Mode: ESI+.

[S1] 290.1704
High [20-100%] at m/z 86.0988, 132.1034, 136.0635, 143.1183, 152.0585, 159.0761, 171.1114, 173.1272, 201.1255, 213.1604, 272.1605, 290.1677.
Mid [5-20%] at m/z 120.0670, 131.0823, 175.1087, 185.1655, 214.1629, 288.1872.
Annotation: Ion formula C12H24N3O5+; adduct and structure open. This scan alone may not settle the call. Elutes at 1.8 min.
Peaks: 272.1605 = C12H22N3O4+ loss of H2O | 213.1604 = C11H21N2O2+ loss of CH3NO3 | 185.1655 = C10H21N2O+ | 175.1087 = C7H15N2O3+ | 159.0761 = C6H11N2O3+ | 152.0585 = C7H8N2O2+• | 143.1183 = C7H15N2O+ | 136.0635 = C7H8N2O+• | 131.0823 = C5H11N2O2+
Ranked candidates for C12H23N3O5 [M+H]+: Thr-Gly-Ile, CCC(C)C(NC(=O)CNC(=O)C(N)C(C)O)C(=O)O (0.06) | Ala-Ser-Ile, CCC(C)C(NC(=O)C(CO)NC(=O)C(C)N)C(=O)O (0.05) | Thr-Gly-Leu, CC(C)CC(NC(=O)CNC(=O)C(N)C(C)O)C(=O)O (0.05) | Ser-Ala-Leu, CC(C)CC(NC(=O)C(C)NC(=O)C(N)CO)C(=O)O (0.04) | something else (0.80)

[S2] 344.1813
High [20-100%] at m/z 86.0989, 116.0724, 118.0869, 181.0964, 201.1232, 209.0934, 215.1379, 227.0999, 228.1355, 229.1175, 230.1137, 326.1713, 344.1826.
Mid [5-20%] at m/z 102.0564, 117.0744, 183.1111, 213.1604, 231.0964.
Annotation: Ion formula C15H26N3O6+; adduct and structure open. This scan alone may not settle the call. Elutes at 1.8 min.

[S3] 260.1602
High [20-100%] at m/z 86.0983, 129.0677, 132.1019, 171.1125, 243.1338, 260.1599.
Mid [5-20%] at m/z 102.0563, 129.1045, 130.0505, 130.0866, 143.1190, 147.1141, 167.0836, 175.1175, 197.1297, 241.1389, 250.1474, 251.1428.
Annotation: C11H22N3O4+; most likely C11H21N3O4 as [M+H]+. No structure assigned. Elutes at 1.8 min.
Peaks: 260.1599 = C11H22N3O4+ precursor | 243.1338 = C11H19N2O4+ loss of NH3 | 197.1297 = C10H17N2O2+ loss of CH5NO2 | 171.1125 = C8H15N2O2+ loss of C3H7NO2 | 147.1141 = C6H15N2O2+ | 143.1190 = C7H15N2O+ | 132.1019 = C6H14NO2+ | 130.0866 = C6H12NO2+ | 130.0505 = C5H8NO3+

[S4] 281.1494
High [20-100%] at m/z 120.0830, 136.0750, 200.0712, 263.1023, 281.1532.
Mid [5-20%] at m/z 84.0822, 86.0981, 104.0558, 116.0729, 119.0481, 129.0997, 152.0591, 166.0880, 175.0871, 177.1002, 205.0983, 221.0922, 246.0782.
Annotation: Ion formula C14H21N2O4+; adduct and structure open. Elutes at 1.9 min.

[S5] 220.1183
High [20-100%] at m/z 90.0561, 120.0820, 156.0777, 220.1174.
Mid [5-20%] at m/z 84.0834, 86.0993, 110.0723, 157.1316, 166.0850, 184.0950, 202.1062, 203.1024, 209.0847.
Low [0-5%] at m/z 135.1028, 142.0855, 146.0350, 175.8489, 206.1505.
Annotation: [M+H]+ of C9H17NO5; best candidate, uncertain: pantothenic acid, CC(C)(CO)C(O)C(=O)NCCC(=O)O. Elutes at 1.9 min.
Peaks: 220.1174 = C9H18NO5+ precursor | 135.1028 = C6H15O3+ loss of C3H3NO2 | 120.0820 = C8H10N+ | 90.0561 = C3H8NO2+
Ranked candidates for C9H17NO5 [M+H]+: pantothenic acid, CC(C)(CO)C(O)C(=O)NCCC(=O)O (0.56) | Hyacinthacine c4, CC1C(O)C(O)C2C(O)C(O)C(CO)N12 (0.07) | something else (0.37)

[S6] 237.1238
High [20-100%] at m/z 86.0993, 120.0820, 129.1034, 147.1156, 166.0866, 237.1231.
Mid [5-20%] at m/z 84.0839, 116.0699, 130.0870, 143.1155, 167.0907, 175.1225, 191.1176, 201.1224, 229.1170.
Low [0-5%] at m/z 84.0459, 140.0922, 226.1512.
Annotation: [M+H]+ of C12H16N2O3; a weak lead is Ala-phe, CC(N)C(=O)NC(Cc1ccccc1)C(=O)O or something close to it. This scan alone may not settle the call. Elutes at 1.9 min.
Peaks: 237.1231 = C12H17N2O3+ precursor | 191.1176 = C11H15N2O+ loss of CH2O2 | 166.0866 = C9H12NO2+ loss of C3H5NO | 130.0870 = C6H12NO2+ | 129.1034 = C6H13N2O+ | 120.0820 = C8H10N+
Ranked candidates for C12H16N2O3 [M+H]+: Ala-phe, CC(N)C(=O)NC(Cc1ccccc1)C(=O)O (0.23) | beta-Ala-Phe, NCCC(=O)NC(Cc1ccccc1)C(=O)O (0.04) | something else (0.73)

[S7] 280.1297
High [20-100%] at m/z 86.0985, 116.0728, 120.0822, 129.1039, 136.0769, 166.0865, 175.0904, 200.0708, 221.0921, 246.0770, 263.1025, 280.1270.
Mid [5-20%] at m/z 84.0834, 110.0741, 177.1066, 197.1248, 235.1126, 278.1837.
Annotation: Ion formula C13H18N3O4+; adduct and structure open. This scan alone may not settle the call. Elutes at 1.9 min.

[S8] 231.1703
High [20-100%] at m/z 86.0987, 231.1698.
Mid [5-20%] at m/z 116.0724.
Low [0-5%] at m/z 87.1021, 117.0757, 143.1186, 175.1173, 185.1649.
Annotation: Ion formula C11H23N2O3+; adduct and structure open. This scan alone may not settle the call. Elutes at 1.9 min.

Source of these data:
Source: Mus musculus
Acquired on: maXis
Preparation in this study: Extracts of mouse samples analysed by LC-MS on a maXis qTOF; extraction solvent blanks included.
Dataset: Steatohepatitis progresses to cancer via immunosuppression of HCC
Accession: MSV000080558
